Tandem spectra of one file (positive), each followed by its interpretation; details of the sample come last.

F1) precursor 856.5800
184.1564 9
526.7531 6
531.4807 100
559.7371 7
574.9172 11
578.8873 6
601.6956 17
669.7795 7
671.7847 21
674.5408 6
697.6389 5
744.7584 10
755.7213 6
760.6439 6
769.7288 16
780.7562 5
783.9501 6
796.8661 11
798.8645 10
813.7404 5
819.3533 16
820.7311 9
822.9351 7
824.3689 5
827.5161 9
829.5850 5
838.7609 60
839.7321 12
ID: Tentatively the lipid PC 42:9 (C50H82NO8P, [M+H]+). Much of the strong signal is not assigned to this ion. Retention time: 50.4 min.

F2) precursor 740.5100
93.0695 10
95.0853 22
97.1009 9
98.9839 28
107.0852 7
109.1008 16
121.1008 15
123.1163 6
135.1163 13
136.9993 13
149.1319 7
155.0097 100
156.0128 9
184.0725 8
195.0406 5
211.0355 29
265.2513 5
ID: Low-mass fragments fit 149.1319 C11H17+, 135.1163 C10H15+, 123.1163 C9H15+, 121.1008 C9H13+, 109.1008 C8H13+, 107.0852 C8H11+, 97.1009 C7H13+, 95.0853 C7H11+, 93.0695 C7H9+. Candidate ion formulas, none certain: C41H76NO6P2+ (97% of fragment height). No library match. Retention time: 50.4 min.

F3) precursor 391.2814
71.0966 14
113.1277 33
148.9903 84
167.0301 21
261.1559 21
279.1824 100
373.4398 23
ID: Ion formula probably C24H39O4+. A better scan would help confirm this. Much of the strong signal is not assigned to this ion. Retention time: 50.5 min.

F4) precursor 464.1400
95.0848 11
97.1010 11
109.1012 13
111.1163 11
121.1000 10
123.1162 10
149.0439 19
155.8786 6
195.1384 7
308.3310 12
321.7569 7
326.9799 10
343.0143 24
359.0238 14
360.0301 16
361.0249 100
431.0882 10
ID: Low-mass fragments fit 123.1162 C9H15+, 111.1163 C8H15+, 109.1012 C8H13+, 97.1010 C7H13+, 95.0848 C7H11+. Candidate ion formulas, none certain: C18H26NO13+ (64% of fragment height). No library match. Retention time: 51.6 min.

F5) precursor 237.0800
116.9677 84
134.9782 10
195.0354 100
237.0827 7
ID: Likely calcium adduct ion: CaC8H21O3S+. Confidence 0.93. Retention time: 51.6 min.

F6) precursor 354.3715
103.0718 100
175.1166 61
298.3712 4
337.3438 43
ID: Ion formula probably C23H48NO+. Retention time: 51.7 min.

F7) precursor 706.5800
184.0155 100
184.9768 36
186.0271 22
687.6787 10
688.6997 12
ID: Candidate ion formulas, none certain: C38H81N3O6P+ (77% of fragment height). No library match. Retention time: 51.8 min.

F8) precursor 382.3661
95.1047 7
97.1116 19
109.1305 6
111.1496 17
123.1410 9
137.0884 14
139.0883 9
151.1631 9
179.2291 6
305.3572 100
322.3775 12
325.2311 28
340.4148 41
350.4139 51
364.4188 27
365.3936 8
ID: Ion formula probably C24H48NO2+. A better scan would help confirm this. Much of the strong signal is not assigned to this ion. Retention time: 51.8 min.

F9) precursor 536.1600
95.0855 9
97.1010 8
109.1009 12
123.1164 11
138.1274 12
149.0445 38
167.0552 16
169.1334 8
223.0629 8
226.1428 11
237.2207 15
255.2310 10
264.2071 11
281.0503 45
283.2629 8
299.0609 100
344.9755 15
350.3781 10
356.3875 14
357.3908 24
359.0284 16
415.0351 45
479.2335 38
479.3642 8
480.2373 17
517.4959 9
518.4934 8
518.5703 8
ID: Low-mass fragments fit 138.1274 C9H16N+, 123.1164 C9H15+, 109.1009 C8H13+, 97.1010 C7H13+, 95.0855 C7H11+. Formula: undetermined. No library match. Retention time: 52.3 min.

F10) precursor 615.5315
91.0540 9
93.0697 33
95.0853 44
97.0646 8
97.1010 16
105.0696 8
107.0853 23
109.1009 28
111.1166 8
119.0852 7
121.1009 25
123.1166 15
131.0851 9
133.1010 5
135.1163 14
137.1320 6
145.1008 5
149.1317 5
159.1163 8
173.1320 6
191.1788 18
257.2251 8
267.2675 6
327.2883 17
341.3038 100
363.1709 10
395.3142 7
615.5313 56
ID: Ion formula probably C40H71O4+. Confidence 0.87. Retention time: 52.5 min.
Peak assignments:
91.0540 C7H7+
93.0697 C7H9+
95.0853 C7H11+
97.0646 C6H9O+
97.1010 C7H13+
105.0696 C8H9+
107.0853 C8H11+
109.1009 C8H13+
111.1166 C8H15+
119.0852 C9H11+
121.1009 C9H13+
123.1166 C9H15+
131.0851 C10H11+
133.1010 C10H13+
135.1163 C10H15+
137.1320 C10H17+
145.1008 C11H13+
149.1317 C11H17+
159.1163 C12H15+
173.1320 C13H17+
191.1788 C14H23+
257.2251 C19H29+
267.2675 C18H35O+
327.2883 C20H39O3+
341.3038 C21H41O3+
395.3142 C24H43O4+
615.5313 precursor

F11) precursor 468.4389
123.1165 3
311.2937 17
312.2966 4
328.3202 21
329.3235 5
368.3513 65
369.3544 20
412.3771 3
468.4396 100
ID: [M+H]+ of C29H57NO3; a weak lead is CCCCCCCCCCCCCCCCCC(=O)OCCN1C(C)(C)CC(O)CC1(C)C or something close to it. Class: Fatty Acyls. Confidence 0.62. Retention time: 52.5 min.
Peak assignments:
123.1165 C9H15+
311.2937 C20H39O2+
328.3202 C20H42NO2+
368.3513 C23H46NO2+
412.3771 C25H50NO3+ (C4H8 lost)
468.4396 precursor
Chance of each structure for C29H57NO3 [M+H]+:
CCCCCCCCCCCCCCCCCC(=O)OCCN1C(C)(C)CC(O)CC1(C)C, p=62%
something else, p=38%

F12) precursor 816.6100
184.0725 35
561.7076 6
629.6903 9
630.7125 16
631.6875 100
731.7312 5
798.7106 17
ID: Ion formula probably C45H87NO9P+. Much of the strong signal is not assigned to this ion. Retention time: 52.8 min.

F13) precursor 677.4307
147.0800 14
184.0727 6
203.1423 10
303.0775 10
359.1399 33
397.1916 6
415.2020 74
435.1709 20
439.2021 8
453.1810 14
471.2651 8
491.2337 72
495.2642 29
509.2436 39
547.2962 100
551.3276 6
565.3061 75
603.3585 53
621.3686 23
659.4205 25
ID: Ion formula probably C42H62O5P+. Confidence 0.51. Retention time: 53.3 min.
Peak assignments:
147.0800 C10H11O+
203.1423 C14H19O+
397.1916 C24H30O3P+
415.2020 C24H32O4P+
435.1709 C26H28O4P+
439.2021 C26H32O4P+
453.1810 C26H30O5P+
471.2651 C28H40O4P+
491.2337 C30H36O4P+
495.2642 C30H40O4P+
509.2436 C30H38O5P+
547.2962 C34H44O4P+
551.3276 C34H48O4P+
565.3061 C34H46O5P+
603.3585 C38H52O4P+ (C4H10O lost)
621.3686 C38H54O5P+ (C4H8 lost)
659.4205 C42H60O4P+ (H2O lost)

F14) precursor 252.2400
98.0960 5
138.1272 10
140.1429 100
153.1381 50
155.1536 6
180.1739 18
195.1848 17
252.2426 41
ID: C15H30N3+; most likely C15H29N3 as [M+H]+. No structure assigned. Confidence 0.76. Retention time: 53.3 min.
Peak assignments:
98.0960 C6H12N+
138.1272 C9H16N+
140.1429 C9H18N+
153.1381 C9H17N2+ (C6H13N lost)
155.1536 C9H19N2+ (C6H11N lost)
180.1739 C12H22N+ (C3H8N2 lost)
195.1848 C12H23N2+ (C3H7N lost)
252.2426 precursor

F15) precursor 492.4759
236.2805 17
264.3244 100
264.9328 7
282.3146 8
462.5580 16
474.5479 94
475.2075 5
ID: The ion is C32H62NO2+. A better scan would help confirm this. Much of the strong signal is not assigned to this ion. Retention time: 53.6 min.

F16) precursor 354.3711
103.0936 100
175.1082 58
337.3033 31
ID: Ion formula probably C23H48NO+. A better scan would help confirm this. Much of the strong signal is not assigned to this ion. Retention time: 53.8 min.

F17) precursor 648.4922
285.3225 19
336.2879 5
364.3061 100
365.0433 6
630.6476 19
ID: Ion formula probably C35H71NO7P+. A better scan would help confirm this. Retention time: 55.5 min.

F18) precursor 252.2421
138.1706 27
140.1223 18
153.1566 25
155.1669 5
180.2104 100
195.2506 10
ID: The ion is C15H30N3+. A better scan would help confirm this. Much of the strong signal is not assigned to this ion. Retention time: 55.8 min.

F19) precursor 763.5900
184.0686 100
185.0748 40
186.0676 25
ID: Ion formula probably C41H84N2O8P+. Retention time: 56.2 min.

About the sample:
Sample origin: Homo sapiens
Mass spectrometer: LTQ Orbitrap Velos
Sample: time: 36 h; treatment: mock infection; method: lipidomics LC-MS/MS positive mode, HSS T3 column, LTQ Orbitrap Velos; material: primary human airway epithelial cells
Study: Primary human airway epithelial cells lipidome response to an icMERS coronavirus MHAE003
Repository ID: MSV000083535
